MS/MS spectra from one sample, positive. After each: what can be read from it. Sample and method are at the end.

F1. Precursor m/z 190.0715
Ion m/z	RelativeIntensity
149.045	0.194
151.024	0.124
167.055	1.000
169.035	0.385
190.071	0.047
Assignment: Likely siloxane background ion. Estimated probability 0.95. Observed at 10.2 min.

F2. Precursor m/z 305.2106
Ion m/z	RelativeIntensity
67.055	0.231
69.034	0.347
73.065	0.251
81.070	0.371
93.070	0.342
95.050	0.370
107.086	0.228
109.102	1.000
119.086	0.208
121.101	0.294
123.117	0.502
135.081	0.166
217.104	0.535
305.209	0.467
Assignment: C19H29O3+; most likely C19H28O3 as [M+H]+. No structure assigned. Estimated probability 0.74. Observed at 10.2 min.
Annotated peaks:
  67.055: C5H7+
  69.034: C4H5O+
  73.065: C4H9O+
  81.070: C6H9+
  93.070: C7H9+
  95.050: C6H7O+
  107.086: C8H11+
  109.102: C8H13+
  119.086: C9H11+
  121.101: C9H13+
  123.117: C9H15+
  135.081: C9H11O+
  305.209: C19H29O3+ (precursor)

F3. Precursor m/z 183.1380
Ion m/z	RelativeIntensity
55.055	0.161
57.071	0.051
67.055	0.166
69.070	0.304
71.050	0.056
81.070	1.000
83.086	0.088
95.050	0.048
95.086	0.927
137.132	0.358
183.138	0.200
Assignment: C11H19O2+; most likely C11H18O2 as [M+H]+. No structure assigned. Estimated probability 0.85. Observed at 10.2 min.
Annotated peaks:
  55.055: C4H7+
  57.071: C4H9+
  67.055: C5H7+
  69.070: C5H9+
  71.050: C4H7O+
  81.070: C6H9+
  83.086: C6H11+
  95.050: C6H7O+ (C5H12O lost)
  95.086: C7H11+ (C4H8O2 lost)
  137.132: C10H17+ (CH2O2 lost)
  183.138: C11H19O2+ (precursor)

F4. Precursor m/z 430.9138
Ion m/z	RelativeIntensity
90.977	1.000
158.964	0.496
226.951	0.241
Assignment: Probably not a sample metabolite as such: salt cluster ion, C6H6O12Na7+. Estimated probability 0.84. Observed at 10.2 min.

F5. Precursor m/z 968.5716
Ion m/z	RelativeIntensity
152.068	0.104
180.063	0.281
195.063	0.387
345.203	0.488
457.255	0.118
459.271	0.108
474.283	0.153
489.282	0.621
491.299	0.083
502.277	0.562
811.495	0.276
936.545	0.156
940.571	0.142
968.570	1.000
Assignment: Mass differences fit CH4O to 936.545. Observed at 10.2 min.

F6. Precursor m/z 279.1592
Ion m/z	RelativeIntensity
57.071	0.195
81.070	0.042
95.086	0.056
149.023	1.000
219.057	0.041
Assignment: [M+H]+ of C16H22O4; a weak lead is Dibutyl phthalate, CCCCOC(=O)c1ccccc1C(=O)OCCCC or something close to it. Likely class: Benzene and substituted derivatives. Estimated probability 0.66. Observed at 10.2 min.
Annotated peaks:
  57.071: C4H9+
  81.070: C6H9+
  95.086: C7H11+
  149.023: C8H5O3+
Ranked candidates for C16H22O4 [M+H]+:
  0.66 Dibutyl phthalate, CCCCOC(=O)c1ccccc1C(=O)OCCCC
  0.08 Diisobutyl phthalate, CC(C)COC(=O)c1ccccc1C(=O)OCC(C)C
  0.26 something else

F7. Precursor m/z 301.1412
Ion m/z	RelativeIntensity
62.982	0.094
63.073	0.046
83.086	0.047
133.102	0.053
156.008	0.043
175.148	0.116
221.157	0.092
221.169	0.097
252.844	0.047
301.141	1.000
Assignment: Best ion formula, uncertain: C16H22NaO4+. This scan alone may not settle the call. Observed at 10.2 min.

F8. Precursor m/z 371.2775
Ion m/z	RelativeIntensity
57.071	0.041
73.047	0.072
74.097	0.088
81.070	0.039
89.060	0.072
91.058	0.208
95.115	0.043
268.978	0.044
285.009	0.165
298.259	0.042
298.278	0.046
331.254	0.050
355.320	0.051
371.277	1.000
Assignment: Low-mass fragments fit 89.060 C4H9O2+, 81.070 C6H9+. Observed at 10.3 min.

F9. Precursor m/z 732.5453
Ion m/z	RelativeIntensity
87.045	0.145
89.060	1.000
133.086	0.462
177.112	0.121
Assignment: [M+NH4]+ of C36H74O13; a weak lead is CCCCCCCCCCCCOCCOCCOCCOCCOCCOCCOCCOCCOCCOCCOCCOCCO or something close to it. Likely class: Organooxygen compounds. Estimated probability 0.59. Observed at 10.3 min.
Annotated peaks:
  87.045: C4H7O2+
  89.060: C4H9O2+
  133.086: C6H13O3+
  177.112: C8H17O4+
Ranked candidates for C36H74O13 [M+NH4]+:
  0.59 CCCCCCCCCCCCOCCOCCOCCOCCOCCOCCOCCOCCOCCOCCOCCOCCO
  0.03 CCCCCCCCCCCCC(O)COCCOCCOCCOCCOCCOCCOCCOCCOCCOCCOCCO
  0.38 something else

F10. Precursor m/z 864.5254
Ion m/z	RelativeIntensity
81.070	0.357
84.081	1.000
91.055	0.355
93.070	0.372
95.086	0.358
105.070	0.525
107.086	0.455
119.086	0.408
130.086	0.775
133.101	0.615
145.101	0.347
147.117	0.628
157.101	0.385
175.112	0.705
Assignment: Best ion formula, uncertain: C50H74NO11+. Estimated probability 0.69. Observed at 10.3 min.
Annotated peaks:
  81.070: C6H9+
  84.081: C5H10N+
  91.055: C7H7+
  93.070: C7H9+
  95.086: C7H11+
  105.070: C8H9+
  107.086: C8H11+
  119.086: C9H11+
  130.086: C6H12NO2+
  133.101: C10H13+
  145.101: C11H13+
  147.117: C11H15+
  157.101: C12H13+
  175.112: C12H15O+
Ranked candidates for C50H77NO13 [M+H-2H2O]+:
  0.17 COC1CC(CC(C)C2CC(=O)C(C)C=C(C)C(O)C(OC)C(=O)C(C)CC(C)C=CC=CC=C(C)C(O)CC3CCC(C)C(O)(O3)C(=O)C(=O)N3CCCCC3C(=O)O2)CCC1O
  0.03 41-O-demethylrapamycin, COC1CC2CCC(C)C(O)(O2)C(=O)C(=O)N2CCCCC2C(=O)OC(C(C)CC2CCC(O)C(O)C2)CC(=O)C(C)C=C(C)C(O)C(OC)C(=O)C(C)CC(C)C=CC=CC=C1C
  0.80 something else

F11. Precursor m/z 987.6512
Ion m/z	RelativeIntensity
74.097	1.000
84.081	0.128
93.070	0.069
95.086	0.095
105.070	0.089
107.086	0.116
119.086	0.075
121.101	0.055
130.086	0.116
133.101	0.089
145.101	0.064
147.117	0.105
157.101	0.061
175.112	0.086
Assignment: [M+NH4]+ of C55H87NO13; a weak lead is CCOC1CCC(CC(C)C2CC(=O)C(C)C=C(C)C(OCC)C(OC)C(=O)C(C)CC(C)C=CC=CC=C(C)C(OC)CC3CCC(C)C(O)(O3)C(=O)C(=O)N3CCCCC3C(=O)O2)CC1OC or something close to it. Estimated probability 0.52. Observed at 10.3 min.
Annotated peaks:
  74.097: C4H12N+
  84.081: C5H10N+
  93.070: C7H9+
  95.086: C7H11+
  105.070: C8H9+
  107.086: C8H11+
  119.086: C9H11+
  121.101: C9H13+
  130.086: C6H12NO2+
  133.101: C10H13+
  145.101: C11H13+
  147.117: C11H15+
  157.101: C12H13+
  175.112: C12H15O+
Ranked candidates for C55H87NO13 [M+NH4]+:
  0.06 CCCCOC1CCC(CC(C)C2CC(=O)C(C)C=C(C)C(O)C(OC)C(=O)C(C)CC(C)C=CC=CC=C(C)C(OC)CC3CCC(C)C(O)(O3)C(=O)C(=O)N3CCCCC3C(=O)O2)CC1OC
  0.06 CCOC1CCC(CC(C)C2CC(=O)C(C)C=C(C)C(OCC)C(OC)C(=O)C(C)CC(C)C=CC=CC=C(C)C(OC)CC3CCC(C)C(O)(O3)C(=O)C(=O)N3CCCCC3C(=O)O2)CC1OC
  0.05 C=C1C(C)CC(C)C=CC=CC=C(C)C(OC)CC2CCC(C)C(O)(O2)C(=O)C(=O)N2CCCCC2C(=O)OC(C(C)CC2CCC(OCCOC)C(OC)C2)CC(=O)C(C)C=C(C)C(O)C1OC
  0.04 CCCOC1CCC(CC(C)C2CC(=O)C(C)C=C(C)C(OC)C(OC)C(=O)C(C)CC(C)C=CC=CC=C(C)C(OC)CC3CCC(C)C(O)(O3)C(=O)C(=O)N3CCCCC3C(=O)O2)CC1OC
  0.79 something else

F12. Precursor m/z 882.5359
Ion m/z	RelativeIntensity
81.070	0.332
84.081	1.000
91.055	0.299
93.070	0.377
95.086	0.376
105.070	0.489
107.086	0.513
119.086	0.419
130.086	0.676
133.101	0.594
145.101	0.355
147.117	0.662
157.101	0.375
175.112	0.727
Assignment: Best ion formula, uncertain: C50H76NO12+. Estimated probability 0.81. Observed at 10.3 min.
Annotated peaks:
  81.070: C6H9+
  84.081: C5H10N+
  91.055: C7H7+
  93.070: C7H9+
  95.086: C7H11+
  105.070: C8H9+
  107.086: C8H11+
  119.086: C9H11+
  130.086: C6H12NO2+
  133.101: C10H13+
  145.101: C11H13+
  147.117: C11H15+
  157.101: C12H13+
  175.112: C12H15O+
Ranked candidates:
  0.18 COC1CC(CC(C)C2CC(=O)C(C)=CC(C)C(O)C(OC)C(=O)C(C)CC(C)C=CC=CC=C(C)C(O)CC3CCC(C)C(O)(O3)C(=O)C(=O)N3CCCCC3C(=O)O2)CCC1O as [M+H-H2O]+
  0.05 COC1CC(CC(C)C2CC(=O)C(C)C=C(C)C(O)C(OC)C(=O)C(C)CC(C)C=CC=CC=C(C)C=CC3CCC(C)C(O)(O3)C(=O)C(=O)N3CCCCC3C(=O)O2)CCC1O as [M+H]+
  0.03 41-O-demethylrapamycin, COC1CC2CCC(C)C(O)(O2)C(=O)C(=O)N2CCCCC2C(=O)OC(C(C)CC2CCC(O)C(O)C2)CC(=O)C(C)C=C(C)C(O)C(OC)C(=O)C(C)CC(C)C=CC=CC=C1C as [M+H-H2O]+
  0.74 something else

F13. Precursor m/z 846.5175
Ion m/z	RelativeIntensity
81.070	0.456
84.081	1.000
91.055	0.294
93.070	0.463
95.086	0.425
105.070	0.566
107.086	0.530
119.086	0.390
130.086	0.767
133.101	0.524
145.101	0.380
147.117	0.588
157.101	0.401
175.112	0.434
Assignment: Low-mass fragments fit 157.101 C12H13+, 147.117 C11H15+, 145.101 C11H13+, 133.101 C10H13+, 130.086 C6H12NO2+, 119.086 C9H11+, 107.086 C8H11+, 105.070 C8H9+, 95.086 C7H11+, 93.070 C7H9+, 91.055 C7H7+, 84.081 C5H10N+, 81.070 C6H9+. Observed at 10.3 min.

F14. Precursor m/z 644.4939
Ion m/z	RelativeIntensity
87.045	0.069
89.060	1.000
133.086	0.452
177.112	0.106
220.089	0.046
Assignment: C32H70NO11+; most likely C32H66O11 as [M+NH4]+. No structure assigned. Likely class: Organooxygen compounds. Estimated probability 0.87. Observed at 10.3 min.
Annotated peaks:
  87.045: C4H7O2+
  89.060: C4H9O2+
  133.086: C6H13O3+
  177.112: C8H17O4+
Ranked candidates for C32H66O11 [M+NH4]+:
  0.37 CCCCCCCCCCCCOCCOCCOCCOCCOCCOCCOCCOCCOCCOCCO
  0.06 CC(C)CC(C)CC(CC(C)C)OCCOCCOCCOCCOCCOCCOCCOCCOCCOCCO
  0.04 CCCCCCCCCCC(C)OCCOCCOCCOCCOCCOCCOCCOCCOCCOCCO (in silico)
  0.53 something else

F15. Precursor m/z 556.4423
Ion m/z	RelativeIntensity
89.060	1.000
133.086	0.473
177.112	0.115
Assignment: [M+NH4]+ of C28H58O9; probably Octaethylene glycol monododecyl ether, CCCCCCCCCCCCOCCOCCOCCOCCOCCOCCOCCOCCO or a near isomer. Likely class: Organooxygen compounds. Estimated probability 0.73. Observed at 10.4 min.
Annotated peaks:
  89.060: C4H9O2+
  133.086: C6H13O3+
  177.112: C8H17O4+
Ranked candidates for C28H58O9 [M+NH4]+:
  0.73 Octaethylene glycol monododecyl ether, CCCCCCCCCCCCOCCOCCOCCOCCOCCOCCOCCOCCO
  0.27 something else

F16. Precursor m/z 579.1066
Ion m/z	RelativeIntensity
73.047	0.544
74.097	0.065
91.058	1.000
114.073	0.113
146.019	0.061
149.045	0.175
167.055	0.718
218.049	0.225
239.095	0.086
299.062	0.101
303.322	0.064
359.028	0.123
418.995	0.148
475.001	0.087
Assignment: Likely siloxane background ion. Estimated probability 0.95. Observed at 10.4 min.

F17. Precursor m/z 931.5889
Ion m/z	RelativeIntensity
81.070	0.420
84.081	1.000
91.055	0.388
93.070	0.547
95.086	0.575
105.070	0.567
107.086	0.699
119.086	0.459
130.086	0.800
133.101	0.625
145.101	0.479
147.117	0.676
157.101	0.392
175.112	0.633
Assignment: Likely Rapamycin, COC1CC2CCC(C)C(O)(O2)C(=O)C(=O)N2CCCCC2C(=O)OC(C(C)CC2CCC(O)C(OC)C2)CC(=O)C(C)C=C(C)C(O)C(OC)C(=O)C(C)CC(C)C=CC=CC=C1C (C51H79NO13, [M+NH4]+). Likely class: Peptidomimetics. Estimated probability 0.78. Observed at 10.4 min.
Annotated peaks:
  81.070: C6H9+
  84.081: C5H10N+ tetrahydropyridinium (piperidine type)
  91.055: C7H7+
  93.070: C7H9+
  95.086: C7H11+
  105.070: C8H9+
  107.086: C8H11+
  119.086: C9H11+
  130.086: C6H12NO2+
  133.101: C10H13+
  145.101: C11H13+
  147.117: C11H15+
  157.101: C12H13+
  175.112: C12H15O+
Ranked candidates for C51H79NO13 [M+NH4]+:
  0.78 Rapamycin, COC1CC2CCC(C)C(O)(O2)C(=O)C(=O)N2CCCCC2C(=O)OC(C(C)CC2CCC(O)C(OC)C2)CC(=O)C(C)C=C(C)C(O)C(OC)C(=O)C(C)CC(C)C=CC=CC=C1C
  0.04 Seco Rapamycin, COC(CC1CCC(C)C(O)(C(=O)C(=O)N2CCCCC2C(=O)O)O1)C(C)=CC=CC=CC(C)CC(C)C(=O)C(OC)C(O)C(C)=CC(C)C(=O)C=CC(C)CC1CCC(O)C(OC)C1
  0.18 something else

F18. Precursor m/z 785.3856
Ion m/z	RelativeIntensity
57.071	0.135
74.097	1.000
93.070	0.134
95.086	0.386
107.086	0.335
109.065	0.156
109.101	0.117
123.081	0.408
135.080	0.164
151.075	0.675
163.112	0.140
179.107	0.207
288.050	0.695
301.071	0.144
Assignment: C41H57N2O13+; most likely C41H56N2O13 as [M+H]+. No structure assigned. Estimated probability 0.71. Observed at 10.4 min.
Annotated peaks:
  57.071: C4H9+
  74.097: C4H12N+
  93.070: C7H9+
  95.086: C7H11+
  107.086: C8H11+
  109.065: C7H9O+
  109.101: C8H13+
  123.081: C8H11O+
  135.080: C9H11O+
  151.075: C9H11O2+
  163.112: C11H15O+
  179.107: C11H15O2+
  288.050: C14H10NO6+
  301.071: C16H13O6+

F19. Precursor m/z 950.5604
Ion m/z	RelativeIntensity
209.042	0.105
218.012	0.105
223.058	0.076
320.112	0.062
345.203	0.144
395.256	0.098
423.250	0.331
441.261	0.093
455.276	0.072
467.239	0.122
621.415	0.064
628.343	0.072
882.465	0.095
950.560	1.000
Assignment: C52H81NNaO13+; most likely C52H81NO13 as [M+Na]+. No structure assigned. Estimated probability 0.95. Observed at 10.4 min.
Annotated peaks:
  209.042: C8H10NaO5+
  223.058: C9H12NaO5+
  320.112: C14H19NNaO6+
  345.203: C19H30NaO4+
  395.256: C24H36NaO3+
  423.250: C25H36NaO4+
  441.261: C25H38NaO5+
  455.276: C26H40NaO5+
  628.343: C30H53NaO12+•
  950.560: C52H81NNaO13+ (precursor)
Ranked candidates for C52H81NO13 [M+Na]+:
  0.05 COC1CC2CCC(C)C(O)(O2)C(=O)C(=O)N2CCCCC2C(=O)OC(C(C)CC2CCC(O)C(OC)C2)CC(=O)C(C)C=C(C)C(OC)C(OC)C(=O)C(C)CC(C)C=CC=CC=C1C
  0.04 COC1CC2CCC(C)C(O)(O2)C(=O)C(=O)N2CCCCC2C(=O)OC(C(C)CC2CCC(O)C(OC)C2)CC(=O)C(C)=CC(C)C(O)C(OC)C(=O)C(C)CCC(C)C=CC=CC=C1C
  0.03 Homorapamycin B, CCC1C=CC=CC=C(C)C(OC)CC2CCC(C)C(O)(O2)C(=O)C(=O)N2CCCCC2C(=O)OC(C(C)CC2CCC(O)C(OC)C2)CC(=O)C(C)C=C(C)C(O)C(OC)C(=O)C(C)C1
  0.88 something else

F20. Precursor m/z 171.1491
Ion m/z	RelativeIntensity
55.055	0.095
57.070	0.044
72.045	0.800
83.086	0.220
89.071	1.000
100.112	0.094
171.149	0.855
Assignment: C9H19N2O+; most likely C9H18N2O as [M+H]+. No structure assigned. Estimated probability 0.89. Observed at 10.5 min.
Annotated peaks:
  55.055: C4H7+
  57.070: C4H9+
  72.045: C3H6NO+ (C6H13N lost)
  83.086: C6H11+ (C3H8N2O lost)
  89.071: C3H9N2O+ (C6H10 lost)
  100.112: C6H14N+ (C3H5NO lost)
  171.149: C9H19N2O+ (precursor)
Ranked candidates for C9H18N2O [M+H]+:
  0.15 3-Cyclohexyl-1,1-dimethylurea, CN(C)C(=O)NC1CCCCC1
  0.85 something else

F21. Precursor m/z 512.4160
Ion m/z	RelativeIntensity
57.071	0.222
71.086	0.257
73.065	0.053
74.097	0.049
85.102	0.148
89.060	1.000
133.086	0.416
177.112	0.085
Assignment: [M+NH4]+ of C26H54O8; a weak lead is Dodecylheptaglycol, CCCCCCCCCCCCOCCOCCOCCOCCOCCOCCOCCO or something close to it. Likely class: Organooxygen compounds. Estimated probability 0.53. Observed at 10.5 min.
Annotated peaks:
  57.071: C4H9+
  71.086: C5H11+
  73.065: C4H9O+
  85.102: C6H13+
  89.060: C4H9O2+
  133.086: C6H13O3+
  177.112: C8H17O4+
Ranked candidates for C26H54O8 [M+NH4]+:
  0.53 Dodecylheptaglycol, CCCCCCCCCCCCOCCOCCOCCOCCOCCOCCOCCO
  0.47 something else

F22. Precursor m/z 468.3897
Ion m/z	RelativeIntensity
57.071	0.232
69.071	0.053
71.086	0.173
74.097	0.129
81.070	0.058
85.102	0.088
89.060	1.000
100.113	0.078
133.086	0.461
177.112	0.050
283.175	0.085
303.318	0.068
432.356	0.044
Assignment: [M+NH4]+ of C24H50O7; a weak lead is Hexaethylene glycol monododecyl ether, CCCCCCCCCCCCOCCOCCOCCOCCOCCOCCO or something close to it. Likely class: Organooxygen compounds. Estimated probability 0.54. Observed at 10.5 min.
Annotated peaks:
  57.071: C4H9+
  69.071: C5H9+
  71.086: C5H11+
  81.070: C6H9+
  85.102: C6H13+
  283.175: C12H27O7+
Ranked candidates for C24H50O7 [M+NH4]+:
  0.54 Hexaethylene glycol monododecyl ether, CCCCCCCCCCCCOCCOCCOCCOCCOCCOCCO
  0.46 something else

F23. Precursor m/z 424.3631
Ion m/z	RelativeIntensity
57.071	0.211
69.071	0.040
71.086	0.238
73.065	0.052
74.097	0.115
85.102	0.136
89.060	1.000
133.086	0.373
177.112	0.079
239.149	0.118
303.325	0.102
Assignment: [M+NH4]+ of C22H46O6; a weak lead is Laureth-5, CCCCCCCCCCCCOCCOCCOCCOCCOCCO or something close to it. Likely class: Organooxygen compounds. Estimated probability 0.67. Observed at 10.5 min.
Annotated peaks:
  57.071: C4H9+
  69.071: C5H9+
  71.086: C5H11+
  73.065: C4H9O+
  85.102: C6H13+
  239.149: C10H23O6+
Ranked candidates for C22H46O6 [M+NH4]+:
  0.67 Laureth-5, CCCCCCCCCCCCOCCOCCOCCOCCOCCO
  0.07 CCCCCC(C)CCCCCOCCOCCOCCOCCOCCO
  0.06 CCCCCCCCC(C)CCOCCOCCOCCOCCOCCO
  0.03 CCCCCCC(C)CCCCOCCOCCOCCOCCOCCO
  0.17 something else

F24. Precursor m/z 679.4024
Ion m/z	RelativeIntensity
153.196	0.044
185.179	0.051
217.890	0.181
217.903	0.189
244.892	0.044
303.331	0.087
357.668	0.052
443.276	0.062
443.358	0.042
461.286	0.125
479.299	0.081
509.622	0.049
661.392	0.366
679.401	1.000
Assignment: Ion formula C35H60NaO11+; adduct and structure open. This scan alone may not settle the call. Observed at 10.5 min.

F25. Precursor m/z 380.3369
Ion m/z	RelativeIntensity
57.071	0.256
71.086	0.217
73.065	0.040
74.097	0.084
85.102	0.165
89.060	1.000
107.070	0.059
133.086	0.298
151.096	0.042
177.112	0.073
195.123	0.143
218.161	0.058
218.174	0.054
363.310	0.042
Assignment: [M+NH4]+ of C20H42O5; probably 3,6,9,12-Tetraoxatetracosan-1-ol, CCCCCCCCCCCCOCCOCCOCCOCCO or a near isomer. Likely class: Organooxygen compounds. Estimated probability 0.80. Observed at 10.5 min.
Annotated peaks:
  57.071: C4H9+
  71.086: C5H11+
  73.065: C4H9O+
  85.102: C6H13+
  107.070: C4H11O3+
  151.096: C6H15O4+
  195.123: C8H19O5+
  363.310: C20H43O5+ (NH3 lost)
Ranked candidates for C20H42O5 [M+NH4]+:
  0.80 3,6,9,12-Tetraoxatetracosan-1-ol, CCCCCCCCCCCCOCCOCCOCCOCCO
  0.05 2-[2-[2-[2-(5-methylundecoxy)ethoxy]ethoxy]ethoxy]ethanol, CCCCCCC(C)CCCCOCCOCCOCCOCCO
  0.15 something else

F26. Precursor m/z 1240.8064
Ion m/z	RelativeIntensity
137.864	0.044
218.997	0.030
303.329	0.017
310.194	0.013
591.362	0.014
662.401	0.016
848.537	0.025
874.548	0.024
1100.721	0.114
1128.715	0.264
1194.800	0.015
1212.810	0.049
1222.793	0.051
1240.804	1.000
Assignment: [M+K]+ of C62H111N11O12; a weak lead is CC=CCC(C)C(O)C1C(=O)NC(CC)C(=O)N(C)CC(=O)N(C)C(CC(C)C)C(=O)NC(C(C)C)C(=O)N(C)C(CC(C)C)C(=O)NC(C)C(=O)NC(C)C(=O)N(C)C(CC(C)C)C(=O)N(CC)C(C(C)C)C(=O)N(C)C(C(C)C)C(=O)N1C or something close to it. Likely class: Peptidomimetics. Estimated probability 0.53. Observed at 10.5 min.
Annotated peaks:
  1100.721: C54H99KN11O10+
  1128.715: C55H99KN11O11+
  1194.800: C61H109KN11O10+ (CH2O2 lost)
  1212.810: C61H111KN11O11+ (CO lost)
  1222.793: C62H109KN11O11+ (H2O lost)
  1240.804: C62H111KN11O12+ (precursor)

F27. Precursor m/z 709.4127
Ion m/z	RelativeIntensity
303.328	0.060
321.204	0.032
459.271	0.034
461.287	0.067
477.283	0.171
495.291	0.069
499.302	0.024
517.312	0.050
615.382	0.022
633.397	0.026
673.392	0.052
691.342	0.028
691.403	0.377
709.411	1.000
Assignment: [M+Na]+ of C36H62O12; a weak lead is CCC1(C2OC(C3OC(O)(CO)C(C)C(O)C3C)CC2C)CCC(C2(C)CCC3(CC(O)C(C)C(C(C)C(OC)C(C)C(=O)O)O3)O2)O1 or something close to it. Estimated probability 0.51. Observed at 10.6 min.
Annotated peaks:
  321.204: C17H30NaO4+
  459.271: C25H40NaO6+
  461.287: C25H42NaO6+
  477.283: C25H42NaO7+
  499.302: C28H44NaO6+
  633.397: C34H58NaO9+ (C2H4O3 lost)
  691.403: C36H60NaO11+ (H2O lost)
  709.411: C36H62NaO12+ (precursor)
Ranked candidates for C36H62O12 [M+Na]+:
  0.11 CCC1(C2OC(C3OC(O)(CO)C(C)C(O)C3C)CC2C)CCC(C2(C)CCC3(CC(O)C(C)C(C(C)C(OC)C(C)C(=O)O)O3)O2)O1
  0.04 CCC1(C2OC(C3OC(O)(CO)C(C)CC3C)CC2C)CCC(C2(CO)CCC3(CC(O)C(C)C(C(C)C(OC)C(C)C(=O)O)O3)O2)O1 (in silico)
  0.03 CCC1(C2OC(C3OC(O)(CO)C(C)CC3C)CC2C)CCC(C2(C)CCC3(OC(C(C)C(OC)C(C)C(=O)O)C(C)C(O)C3O)O2)O1 (in silico)
  0.82 something else

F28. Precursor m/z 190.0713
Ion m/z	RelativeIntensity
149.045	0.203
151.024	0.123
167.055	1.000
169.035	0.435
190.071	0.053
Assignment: Likely siloxane background ion. Estimated probability 0.95. Observed at 10.6 min.

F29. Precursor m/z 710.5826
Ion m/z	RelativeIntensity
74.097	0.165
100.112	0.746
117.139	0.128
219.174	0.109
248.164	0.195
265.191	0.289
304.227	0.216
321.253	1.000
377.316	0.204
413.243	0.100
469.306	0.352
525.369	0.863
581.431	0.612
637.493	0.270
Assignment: Low-mass fragments fit 117.139 C6H17N2+, 100.112 C6H14N+, 74.097 C4H12N+. Observed at 10.6 min.

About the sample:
Instrument: Q Exactive HF
Preparation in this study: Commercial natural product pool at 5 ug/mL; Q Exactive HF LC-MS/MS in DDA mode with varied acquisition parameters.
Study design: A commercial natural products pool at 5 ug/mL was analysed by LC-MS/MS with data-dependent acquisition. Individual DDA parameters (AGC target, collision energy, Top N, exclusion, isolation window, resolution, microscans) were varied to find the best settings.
Sample metadata: method: DDA, MS2 resolution 30K; material: commercial natural products pool; dose: 5 ug/mL
Study: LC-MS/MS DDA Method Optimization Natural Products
